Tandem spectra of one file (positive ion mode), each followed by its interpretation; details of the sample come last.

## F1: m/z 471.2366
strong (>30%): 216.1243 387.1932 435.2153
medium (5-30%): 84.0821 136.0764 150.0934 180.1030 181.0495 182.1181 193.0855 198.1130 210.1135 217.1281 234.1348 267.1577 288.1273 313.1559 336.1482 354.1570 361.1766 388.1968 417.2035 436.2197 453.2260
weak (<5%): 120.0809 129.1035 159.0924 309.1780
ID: Mass differences fit 2 H2O to 435.2153, 3 H2O to 417.2035. Low-mass fragments fit 84.0821 C5H10N+. Tentative formulas, best first: C22H35N2O9+, score 0.15. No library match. Elutes at 185 s.

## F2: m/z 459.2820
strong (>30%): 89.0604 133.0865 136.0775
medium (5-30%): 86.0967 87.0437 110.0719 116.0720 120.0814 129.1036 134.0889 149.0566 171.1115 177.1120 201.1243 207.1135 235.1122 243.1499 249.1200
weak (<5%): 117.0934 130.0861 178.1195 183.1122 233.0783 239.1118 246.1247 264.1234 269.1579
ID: Low-mass fragments fit 116.0720 C5H10NO2+, 89.0604 C4H9O2+, 87.0437 C4H7O2+, 86.0967 C5H12N+. Commonly read as 89.0604 (polyethylene glycol unit), though other structures fit. No confident formula. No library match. Elutes at 187 s.

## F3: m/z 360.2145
strong (>30%): 86.0974 [C5H12N+] 163.0770 [C10H11O2+] 201.1247 [C9H17N2O3+]
medium (5-30%): 88.0398 [C3H6NO2+] 105.0345 [C7H5O+] 141.1026 [C7H13N2O+] 156.1030 [C8H14NO2+] 181.0506 [C9H9O4+] 183.1130 [C9H15N2O2+] 202.1279 229.1185 [C10H17N2O4+]
weak (<5%): 98.0231 [C4H4NO2+] 100.0397 110.0714 113.1081 120.0814 132.1026 [C6H14NO2+] 138.0923 142.0875 153.0572 155.1188 [C8H15N2O+] 164.0809 166.0848 184.0984 [C9H14NO3+] 186.1131 212.0424 249.1148
ID: [M+H]+ of C16H29N3O6; a weak lead is Asp-Leu-Ile, CCC(C)C(NC(=O)C(CC(C)C)NC(=O)C(N)CC(=O)O)C(=O)O or something close to it. Likely class: Polypeptides. Confidence 0.51. Elutes at 190 s.
Candidates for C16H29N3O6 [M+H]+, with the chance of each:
- Asp-Ile-Ile, CCC(C)C(NC(=O)C(NC(=O)C(N)CC(=O)O)C(C)CC)C(=O)O (0.11)
- Asp-Leu-Ile, CCC(C)C(NC(=O)C(CC(C)C)NC(=O)C(N)CC(=O)O)C(=O)O (0.08)
- Asp-Leu-Leu, CC(C)CC(NC(=O)C(CC(C)C)NC(=O)C(N)CC(=O)O)C(=O)O (0.07)
- Asp-Ile-Leu, CCC(C)C(NC(=O)C(N)CC(=O)O)C(=O)NC(CC(C)C)C(=O)O (0.07)
- none of these (0.67)

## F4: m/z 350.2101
strong (>30%): 123.1177 [C9H15+] 145.0506 [C6H9O4+] 202.1087 [C9H16NO4+]
medium (5-30%): 81.0709 [C6H9+] 84.0838 86.0974 [C5H12N+] 95.0853 [C7H11+] 99.0435 [C5H7O2+] 101.0240 [C4H5O3+] 102.0932 [C5H12NO+] 115.0408 [C5H7O3+] 120.0826 [C8H10N+] 125.0609 [C7H9O2+] 129.1047 130.0677 143.0959 153.0553 [C8H9O3+] 156.1014 [C8H14NO2+] 159.0664 [C7H11O4+] 162.0796 166.0864 [C9H12NO2+] 176.0930 [C7H14NO4+] 193.1335 [C11H17N2O+] 203.1123 216.1246 [C10H18NO4+] 243.1502 [C15H19N2O+] 250.1612
weak (<5%): 144.0708
ID: [M+H]+ of C18H27N3O4; a weak lead is Ile-Ala-Phe, CCC(C)C(N)C(=O)NC(C)C(=O)NC(Cc1ccccc1)C(=O)O or something close to it. This scan alone may not settle the call. Confidence 0.54. Elutes at 192 s.
Candidates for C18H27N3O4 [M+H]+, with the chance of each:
- Ile-Ala-Phe, CCC(C)C(N)C(=O)NC(C)C(=O)NC(Cc1ccccc1)C(=O)O (0.54)
- Leu-Ala-Phe, CC(C)CC(N)C(=O)NC(C)C(=O)NC(Cc1ccccc1)C(=O)O (0.04)
- none of these (0.42)

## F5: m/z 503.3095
strong (>30%): 89.0606 [C4H9O2+] 133.0870 [C6H13O3+]
medium (5-30%): 86.0982 107.0738 110.0710 116.0714 120.0835 136.0781 170.0574 173.0557 175.0964 [C8H15O4+] 177.1122 [C8H17O4+] 213.1265 [C15H17O+] 216.1261 247.0953 [C14H15O4+] 255.1430 [C10H23O7+] 258.1128 265.1436 [C15H21O4+] 343.2005 [C14H31O9+] 501.2595
weak (<5%): 87.0457 [C4H7O2+] 140.0475 181.0562 197.1320 [C15H17+] 230.1376 233.0775 295.1568 321.1482
ID: Likely undecaethylene glycol, OCCOCCOCCOCCOCCOCCOCCOCCOCCOCCOCCO (C22H46O12, [M+H]+). Likely class: Organooxygen compounds. Confidence 0.85. Elutes at 193 s.
Candidates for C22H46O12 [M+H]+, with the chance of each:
- undecaethylene glycol, OCCOCCOCCOCCOCCOCCOCCOCCOCCOCCOCCO (0.85)
- none of these (0.15)

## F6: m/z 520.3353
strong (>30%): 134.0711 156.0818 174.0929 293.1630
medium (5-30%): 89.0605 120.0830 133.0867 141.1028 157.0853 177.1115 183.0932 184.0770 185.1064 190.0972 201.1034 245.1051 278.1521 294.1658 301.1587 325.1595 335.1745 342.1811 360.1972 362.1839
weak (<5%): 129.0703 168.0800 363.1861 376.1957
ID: Best ion formula, uncertain: C22H50NO12+. This scan alone may not settle the call. Elutes at 195 s.

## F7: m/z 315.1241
strong (>30%): 105.0344 [C7H5O+] 149.0606 [C9H9O2+]
medium (5-30%): 144.0813 150.0645 151.0401 [C8H7O3+] 159.0926
weak (<5%): 106.0375 120.0804 132.0821 170.0614 270.2109
ID: [M+H]+ of C18H18O5; best candidate, uncertain: Diethylene glycol dibenzoate, O=C(OCCOCCOC(=O)c1ccccc1)c1ccccc1. Confidence 0.55. Elutes at 197 s.
Candidates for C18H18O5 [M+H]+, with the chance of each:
- Diethylene glycol dibenzoate, O=C(OCCOCCOC(=O)c1ccccc1)c1ccccc1 (0.55)
- none of these (0.45)

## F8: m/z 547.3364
strong (>30%): 285.1329 [C14H21O6+]
medium (5-30%): 89.0604 [C4H9O2+] 126.0234 133.0866 [C6H13O3+] 159.0924 177.1142 [C8H17O4+] 286.1360 293.1404 [C16H21O5+] 301.1579 318.1846 319.1059 333.2215 337.1075 338.1115
weak (<5%): 86.0978 87.0469 90.0643 181.0501 [C9H9O4+] 208.0655 215.1401 233.0807 283.1566 [C15H23O5+] 287.1075 307.1534 319.1826 458.2350 476.2501 545.2706
ID: Likely dodecaethylene glycol, OCCOCCOCCOCCOCCOCCOCCOCCOCCOCCOCCOCCO (C24H50O13, [M+H]+). Likely class: Organooxygen compounds. This scan alone may not settle the call. Confidence 0.71. Elutes at 198 s.
Candidates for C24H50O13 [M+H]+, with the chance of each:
- dodecaethylene glycol, OCCOCCOCCOCCOCCOCCOCCOCCOCCOCCOCCOCCO (0.71)
- none of these (0.29)

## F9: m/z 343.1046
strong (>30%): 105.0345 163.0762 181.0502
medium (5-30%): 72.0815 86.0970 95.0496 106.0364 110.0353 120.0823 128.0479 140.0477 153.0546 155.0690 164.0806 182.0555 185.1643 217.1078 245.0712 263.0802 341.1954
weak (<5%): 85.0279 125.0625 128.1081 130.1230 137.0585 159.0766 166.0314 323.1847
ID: Mass differences fit C6H10O5 to 181.0502. Low-mass fragments fit 86.0970 C5H12N+, 72.0815 C4H10N+. Tentative formulas, best first: C16H15N4O5+, score 0.21. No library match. Elutes at 199 s.

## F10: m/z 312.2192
strong (>30%): 105.0347 [C7H5O+] 149.0610 [C9H9O2+]
medium (5-30%): 85.0293 [C4H5O2+]
weak (<5%): 109.0646 120.0822 135.0806 150.0655 211.0772
ID: Ion formula C17H30NO4+; adduct and structure open. This scan alone may not settle the call. Confidence 0.95. Elutes at 200 s.

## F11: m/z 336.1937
strong (>30%): 86.0975 [C5H12N+] 120.0816 [C8H10N+] 143.1190 [C7H15N2O+]
medium (5-30%): 121.0852 144.1226 149.0592 [C9H9O2+] 166.0869 [C9H12NO2+]
weak (<5%): 87.1009 171.1127 215.0249
ID: Likely formula C17H25N3O4 ([M+H]+, ion C17H26N3O4+). Confidence 1.00. Elutes at 201 s.
Candidates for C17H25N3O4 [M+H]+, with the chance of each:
- Gly-Leu-Phe, CC(C)CC(NC(=O)CN)C(=O)NC(Cc1ccccc1)C(=O)O (0.30)
- Leu-Gly-Phe, CC(C)CC(N)C(=O)NCC(=O)NC(Cc1ccccc1)C(=O)O (0.17)
- none of these (0.53)

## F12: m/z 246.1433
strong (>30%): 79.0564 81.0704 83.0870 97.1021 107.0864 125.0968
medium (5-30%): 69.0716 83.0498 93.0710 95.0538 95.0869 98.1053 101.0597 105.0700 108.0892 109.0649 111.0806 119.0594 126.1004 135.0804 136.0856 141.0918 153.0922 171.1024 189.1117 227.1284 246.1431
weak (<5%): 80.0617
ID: No confident formula. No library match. Elutes at 206 s.

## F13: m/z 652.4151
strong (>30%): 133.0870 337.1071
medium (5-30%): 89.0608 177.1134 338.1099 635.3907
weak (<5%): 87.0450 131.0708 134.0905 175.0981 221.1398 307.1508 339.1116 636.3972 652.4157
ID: Best ion formula, uncertain: C28H62NO15+. Elutes at 208 s.

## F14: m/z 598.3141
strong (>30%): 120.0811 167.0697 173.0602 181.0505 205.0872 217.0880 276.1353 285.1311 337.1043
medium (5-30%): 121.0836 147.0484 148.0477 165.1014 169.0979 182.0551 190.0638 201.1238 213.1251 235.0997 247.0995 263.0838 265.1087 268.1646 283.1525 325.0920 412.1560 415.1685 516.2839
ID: No confident formula. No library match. Elutes at 210 s.

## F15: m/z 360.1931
strong (>30%): 156.0819 [C11H10N+] 163.0759 [C10H11O2+]
medium (5-30%): 86.0974 [C5H12N+] 105.0347 [C7H5O+] 113.1084 [C6H13N2+] 129.0701 [C10H9+] 130.0690 132.0811 [C9H10N+] 141.1021 [C7H13N2O+] 144.0816 [C10H10N+] 157.0843 168.0814 [C12H10N+] 174.0932 [C11H12NO+] 183.0908 [C12H11N2+] 184.0788 201.1033 [C12H13N2O+]
weak (<5%): 95.0883 120.0786 158.0628 164.0778 175.0912 181.0480 185.0821 202.1096 [C9H16NO4+] 216.1240 245.0747 263.0826 337.1706
ID: Best ion formula, uncertain: C19H26N3O4+. Confidence 0.59. Elutes at 211 s.
Candidates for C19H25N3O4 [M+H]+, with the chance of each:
- CCC(C)C(NC(=O)C1Cc2c([nH]c3ccccc23)C(CO)N1)C(=O)O (in silico) (0.08)
- CC(C)CC(NC(=O)C1Cc2c([nH]c3ccccc23)C(CO)N1)C(=O)O (in silico) (0.06)
- none of these (0.86)

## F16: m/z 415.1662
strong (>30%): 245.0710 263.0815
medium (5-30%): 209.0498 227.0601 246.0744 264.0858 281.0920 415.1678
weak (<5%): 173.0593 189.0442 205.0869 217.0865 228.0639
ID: Best ion formula, uncertain: C30H23O2+. Possibly formed in the source. Much of the strong signal is not assigned to this ion. Elutes at 211 s.

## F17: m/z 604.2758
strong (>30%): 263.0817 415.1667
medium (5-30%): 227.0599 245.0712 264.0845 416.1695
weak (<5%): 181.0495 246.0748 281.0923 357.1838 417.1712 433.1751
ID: Likely formula C30H39N5O7 ([M+Na]+, ion C30H39N5NaO7+). Another ion of the same compound would help confirm this. Confidence 0.73. Elutes at 213 s.

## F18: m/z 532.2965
strong (>30%): 126.0230 [C2H8NO3S+] 227.1469 [C13H23OS+] 335.2389 460.2552 [C26H38NO4S+ (H8O4 lost)] 478.2652 [C26H40NO5S+ (3 H2O lost)]
medium (5-30%): 134.0742 157.1037 159.1174 [C12H15+] 185.1349 197.1343 199.1501 208.0673 211.1476 [C16H19+] 215.1428 [C15H19O+] 225.1644 [C17H21+] 228.1494 235.1463 [C18H19+] 237.1619 [C18H21+] 253.1581 [C18H21O+] 265.1467 291.1197 317.2271 [C24H29+] 318.2309 336.2445 337.1110 353.2503 461.2587 479.2712
ID: Best ion formula, uncertain: C26H46NO8S+. Confidence 0.59. Elutes at 216 s.

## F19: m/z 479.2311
strong (>30%): 107.0499 [C7H7O+]
medium (5-30%): 108.0537 131.0493 [C9H7O+] 133.0659 [C9H9O+] 145.0658 [C10H9O+] 147.0810 [C10H11O+] 149.0614 [C9H9O2+] 161.0975 [C11H13O+] 173.0605 [C11H9O2+] 187.1128 [C13H15O+] 281.1562 [C19H21O2+]
weak (<5%): 121.0657 [C8H9O+] 134.0711 144.0815 157.0655 159.0814 175.0792 175.1136 188.1171 210.0910 233.0832 [C13H13O4+] 240.0997 258.1134 259.1197 268.0994 282.1575 303.1373 347.1657
ID: [M+H]+ of C25H34O9; a weak lead is OCC1OC(OC(CCc2ccc(O)cc2)CC(O)CCc2ccc(O)cc2)C(O)C(O)C1O or something close to it. Confidence 0.58. Elutes at 218 s.
Candidates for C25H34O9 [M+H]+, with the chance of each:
- OCC1OC(OC(CCc2ccc(O)cc2)CC(O)CCc2ccc(O)cc2)C(O)C(O)C1O (0.58)
- OCC1OC(OC(CCCCc2ccc(O)c(O)c2)CCc2ccc(O)cc2)C(O)C(O)C1O (0.05)
- none of these (0.37)

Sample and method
Sample origin: Homo sapiens
Mass spectrometer: maXis
Preparation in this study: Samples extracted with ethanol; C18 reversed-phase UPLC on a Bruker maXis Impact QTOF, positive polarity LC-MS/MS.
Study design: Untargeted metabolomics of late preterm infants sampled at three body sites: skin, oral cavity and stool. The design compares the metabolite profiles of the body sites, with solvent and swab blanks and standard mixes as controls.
Clinical group: healthy late preterm infant
Method: C18 RP-UPLC maXis Impact positive mode
Material: feces
